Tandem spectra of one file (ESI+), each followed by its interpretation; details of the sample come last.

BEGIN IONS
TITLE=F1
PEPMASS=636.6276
238.2535 3
250.2533 35 C17H32N+
264.2686 10 C18H34N+
268.2634 5 C17H34NO+
588.6052 4
600.6061 13 C41H78NO+ loss of 2 H2O
618.6171 100 C41H80NO2+ loss of H2O
636.6279 26 precursor
END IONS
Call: A weak lead: Cer 41:1;O2, C41H81NO3, [M+H]+. Retention time: 8.7 min.

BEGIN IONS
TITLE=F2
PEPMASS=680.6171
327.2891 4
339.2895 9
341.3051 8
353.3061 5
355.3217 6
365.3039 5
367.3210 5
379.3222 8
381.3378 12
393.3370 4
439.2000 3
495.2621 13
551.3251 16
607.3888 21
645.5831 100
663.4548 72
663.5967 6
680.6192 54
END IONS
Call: Best ion formula, uncertain: C42H82NO5+. Retention time: 8.7 min.

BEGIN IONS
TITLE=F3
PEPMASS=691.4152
301.1396 31 C16H22NaO4+
413.2653 100 C24H38NaO4+
691.4183 30 precursor
END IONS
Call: Best ion formula, uncertain: C40H60NaO8+. Retention time: 8.7 min.

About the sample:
Source: Homo sapiens
Study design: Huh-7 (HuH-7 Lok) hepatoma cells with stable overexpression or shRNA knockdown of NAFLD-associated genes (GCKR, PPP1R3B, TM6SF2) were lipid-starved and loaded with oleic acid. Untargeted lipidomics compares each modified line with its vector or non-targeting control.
Run details: strain: HuH-7 Lok; genotype: empty vector control; material: cultured hepatoma cells; time: 24 h; treatment: oleic acid 200 uM; medium: delipidated serum DMEM; method: positive mode QTOF lipidomics
Title: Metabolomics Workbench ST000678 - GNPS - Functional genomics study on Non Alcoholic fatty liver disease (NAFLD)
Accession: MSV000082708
